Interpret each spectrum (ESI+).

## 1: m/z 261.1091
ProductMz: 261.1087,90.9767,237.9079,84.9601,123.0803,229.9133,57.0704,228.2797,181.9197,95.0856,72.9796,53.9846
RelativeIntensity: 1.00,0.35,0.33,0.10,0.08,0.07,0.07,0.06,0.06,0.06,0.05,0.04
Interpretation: Tentative composition C13H18NaO4+. Another ion of the same compound would help confirm this. RT 82 s.

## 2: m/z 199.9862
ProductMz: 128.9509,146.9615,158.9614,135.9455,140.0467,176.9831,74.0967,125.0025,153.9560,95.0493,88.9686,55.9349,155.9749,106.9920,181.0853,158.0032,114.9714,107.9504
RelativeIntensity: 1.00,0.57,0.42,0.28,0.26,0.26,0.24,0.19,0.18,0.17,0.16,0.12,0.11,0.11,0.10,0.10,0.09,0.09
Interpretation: Reads as inorganic or metal-containing ion. (p = 0.80). RT 83 s.

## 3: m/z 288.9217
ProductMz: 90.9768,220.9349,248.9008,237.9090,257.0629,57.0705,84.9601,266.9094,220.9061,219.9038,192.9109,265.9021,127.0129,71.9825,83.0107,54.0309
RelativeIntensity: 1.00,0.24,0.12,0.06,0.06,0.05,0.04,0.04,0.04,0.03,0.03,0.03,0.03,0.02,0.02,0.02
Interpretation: Reads as inorganic or metal-containing ion. (p = 0.80). RT 83 s.

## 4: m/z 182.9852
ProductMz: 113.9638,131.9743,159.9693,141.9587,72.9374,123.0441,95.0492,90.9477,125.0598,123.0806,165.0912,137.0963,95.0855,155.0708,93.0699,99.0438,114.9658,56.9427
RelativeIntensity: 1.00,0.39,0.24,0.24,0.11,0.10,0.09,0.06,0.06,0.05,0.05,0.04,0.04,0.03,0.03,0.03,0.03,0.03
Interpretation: Reads as inorganic or metal-containing ion. (p = 0.80). RT 84 s.

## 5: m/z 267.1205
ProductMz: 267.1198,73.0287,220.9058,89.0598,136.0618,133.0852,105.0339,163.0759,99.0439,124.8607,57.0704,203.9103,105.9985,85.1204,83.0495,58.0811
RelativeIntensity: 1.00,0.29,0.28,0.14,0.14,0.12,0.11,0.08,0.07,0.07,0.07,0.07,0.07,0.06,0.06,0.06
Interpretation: Tentative composition C12H20NaO5+. This spectrum alone may not be enough to confirm it. (p = 0.65). RT 83 s.
Assigned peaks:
- m/z 57.0704 C4H9+
- m/z 73.0287 C3H5O2+
- m/z 83.0495 C5H7O+
- m/z 89.0598 C4H9O2+
- m/z 99.0439 C5H7O2+
- m/z 105.0339 C7H5O+
- m/z 133.0852 C6H13O3+
- m/z 163.0759 C10H11O2+
- m/z 267.1198 precursor

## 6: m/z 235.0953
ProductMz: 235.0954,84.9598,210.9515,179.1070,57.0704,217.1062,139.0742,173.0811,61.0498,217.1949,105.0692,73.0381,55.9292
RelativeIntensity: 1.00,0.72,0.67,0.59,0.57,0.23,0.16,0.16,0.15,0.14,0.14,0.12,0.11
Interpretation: Low-mass fragments fit 105.0692 C8H9+, 57.0704 C4H9+. Formula: undetermined. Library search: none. RT 81 s.

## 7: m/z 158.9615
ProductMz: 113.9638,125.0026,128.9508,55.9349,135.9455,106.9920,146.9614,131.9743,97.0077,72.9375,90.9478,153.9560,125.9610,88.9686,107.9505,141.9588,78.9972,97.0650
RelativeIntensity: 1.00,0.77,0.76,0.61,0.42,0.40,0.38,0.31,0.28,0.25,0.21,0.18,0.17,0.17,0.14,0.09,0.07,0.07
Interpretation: Reads as inorganic or metal-containing ion. (p = 0.80). RT 80 s.

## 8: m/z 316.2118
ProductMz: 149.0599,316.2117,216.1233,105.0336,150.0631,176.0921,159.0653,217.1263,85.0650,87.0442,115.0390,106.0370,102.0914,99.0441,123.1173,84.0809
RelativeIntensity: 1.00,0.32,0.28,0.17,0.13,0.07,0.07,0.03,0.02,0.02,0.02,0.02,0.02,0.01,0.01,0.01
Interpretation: [M+H]+ of C16H29NO5; a weak lead is COC(=O)CCC(=O)OCCN1C(C)(C)CC(O)CC1(C)C or something close to it. (p = 0.52). RT 82 s.
Ranked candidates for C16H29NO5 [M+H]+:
- COC(=O)CCC(=O)OCCN1C(C)(C)CC(O)CC1(C)C: 0.41
- C=C(CC(=O)OC)OOCCN1C(C)(C)CC(O)CC1(C)C: 0.07
- COC(=O)CCC(=O)OCCN1C(C)(C)CCC(O)C1(C)C: 0.05
- none of these: 0.47
Assigned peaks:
- m/z 105.0336 C7H5O+
- m/z 149.0599 C9H9O2+
- m/z 159.0653 C7H11O4+
- m/z 176.0921 C7H14NO4+
- m/z 216.1233 C10H18NO4+
- m/z 316.2117 precursor

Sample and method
MS platform: Q Exactive
Run type: blank
Method: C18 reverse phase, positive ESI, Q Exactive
